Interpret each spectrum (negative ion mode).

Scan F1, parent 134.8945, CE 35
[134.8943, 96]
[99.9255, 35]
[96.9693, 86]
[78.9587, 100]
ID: Reads as inorganic or metal-containing ion. Retention 0.7 min.

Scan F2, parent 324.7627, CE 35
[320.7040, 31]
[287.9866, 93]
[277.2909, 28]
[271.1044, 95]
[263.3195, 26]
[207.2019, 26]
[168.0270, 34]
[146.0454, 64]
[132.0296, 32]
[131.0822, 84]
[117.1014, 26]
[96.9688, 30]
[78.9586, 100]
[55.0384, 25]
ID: Reads as inorganic or metal-containing ion. This scan alone may not settle the call. The spectrum may be mixed. Retention 0.7 min.

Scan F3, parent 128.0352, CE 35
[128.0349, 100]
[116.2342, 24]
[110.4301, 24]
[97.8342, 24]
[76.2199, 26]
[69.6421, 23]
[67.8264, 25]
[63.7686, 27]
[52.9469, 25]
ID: The ion is C5H6NO3-. Another ion of the same compound would help confirm this. Much of the strong signal is not assigned to this ion. Retention 0.7 min.

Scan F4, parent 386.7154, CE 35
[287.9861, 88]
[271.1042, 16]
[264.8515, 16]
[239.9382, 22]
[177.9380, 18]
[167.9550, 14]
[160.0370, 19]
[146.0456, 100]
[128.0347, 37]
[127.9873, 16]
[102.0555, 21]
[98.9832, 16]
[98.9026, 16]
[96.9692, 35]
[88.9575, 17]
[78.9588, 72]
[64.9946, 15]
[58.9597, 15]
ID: Reads as inorganic or metal-containing ion. This scan alone may not settle the call. Retention 0.7 min.

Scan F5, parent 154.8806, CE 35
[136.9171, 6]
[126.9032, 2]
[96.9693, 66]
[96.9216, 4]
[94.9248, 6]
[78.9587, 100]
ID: Reads as inorganic or metal-containing ion. The spectrum may be mixed. Retention 0.7 min.

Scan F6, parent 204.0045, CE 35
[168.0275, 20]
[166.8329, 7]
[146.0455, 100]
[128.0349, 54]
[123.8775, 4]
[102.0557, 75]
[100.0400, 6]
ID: Reads as inorganic or metal-containing ion. This scan alone may not settle the call. Retention 0.7 min.

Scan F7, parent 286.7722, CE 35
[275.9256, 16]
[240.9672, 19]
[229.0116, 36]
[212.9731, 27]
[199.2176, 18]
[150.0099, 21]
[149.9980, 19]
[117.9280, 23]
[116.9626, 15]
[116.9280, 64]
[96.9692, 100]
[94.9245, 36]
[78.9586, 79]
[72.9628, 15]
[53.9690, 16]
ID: Reads as inorganic or metal-containing ion. The spectrum may be mixed. Retention 0.7 min.

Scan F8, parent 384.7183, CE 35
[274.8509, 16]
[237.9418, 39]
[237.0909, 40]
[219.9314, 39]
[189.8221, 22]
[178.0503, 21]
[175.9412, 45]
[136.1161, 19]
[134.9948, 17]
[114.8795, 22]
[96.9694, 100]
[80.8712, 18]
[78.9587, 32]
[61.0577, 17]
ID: Reads as inorganic or metal-containing ion. Retention 0.7 min.

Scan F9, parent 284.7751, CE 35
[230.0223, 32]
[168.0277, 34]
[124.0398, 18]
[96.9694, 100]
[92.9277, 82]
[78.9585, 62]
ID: Reads as inorganic or metal-containing ion. The spectrum may be mixed. Retention 0.7 min.

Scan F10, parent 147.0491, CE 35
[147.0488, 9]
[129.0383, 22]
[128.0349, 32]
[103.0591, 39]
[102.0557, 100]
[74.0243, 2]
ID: Likely glutamic acid, NC(CCC(=O)O)C(=O)O (C5H9NO4, [M-H]-). Likely class: Carboxylic acids and derivatives. The selected precursor is its M+1 isotope peak. Retention 0.7 min.

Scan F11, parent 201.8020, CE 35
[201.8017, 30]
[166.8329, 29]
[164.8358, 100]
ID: Reads as inorganic or metal-containing ion. This scan alone may not settle the call. Retention 0.7 min.

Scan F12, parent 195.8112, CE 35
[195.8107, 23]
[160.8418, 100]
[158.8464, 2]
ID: Reads as inorganic or metal-containing ion. Retention 0.7 min.

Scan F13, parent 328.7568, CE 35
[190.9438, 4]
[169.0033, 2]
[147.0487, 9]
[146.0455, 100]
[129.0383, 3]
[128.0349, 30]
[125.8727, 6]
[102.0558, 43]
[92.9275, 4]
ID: Reads as inorganic or metal-containing ion. This scan alone may not settle the call. The spectrum may be mixed. Retention 0.7 min.

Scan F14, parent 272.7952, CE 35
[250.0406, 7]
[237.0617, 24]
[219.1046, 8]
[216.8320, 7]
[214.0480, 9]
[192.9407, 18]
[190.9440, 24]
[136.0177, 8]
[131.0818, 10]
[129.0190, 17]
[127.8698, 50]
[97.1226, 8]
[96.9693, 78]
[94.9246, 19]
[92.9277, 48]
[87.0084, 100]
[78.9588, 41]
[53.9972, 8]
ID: Reads as inorganic or metal-containing ion. This scan alone may not settle the call. The spectrum may be mixed. Retention 0.7 min.

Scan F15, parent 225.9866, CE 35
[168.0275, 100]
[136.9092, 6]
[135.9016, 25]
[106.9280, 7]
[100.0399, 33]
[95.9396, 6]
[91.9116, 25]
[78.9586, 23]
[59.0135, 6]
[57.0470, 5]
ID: No confident formula. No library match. Retention 0.7 min.

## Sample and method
Source: Vibrio cholerae
Mass spectrometer: Thermo Fusion Orbitrap
Study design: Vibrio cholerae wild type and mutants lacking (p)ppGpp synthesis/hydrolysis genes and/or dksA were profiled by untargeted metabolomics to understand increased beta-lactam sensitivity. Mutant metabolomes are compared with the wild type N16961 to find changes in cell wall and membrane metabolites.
Method: rp neg
Material: bacterial cells
Strain: N16961 background
Sample: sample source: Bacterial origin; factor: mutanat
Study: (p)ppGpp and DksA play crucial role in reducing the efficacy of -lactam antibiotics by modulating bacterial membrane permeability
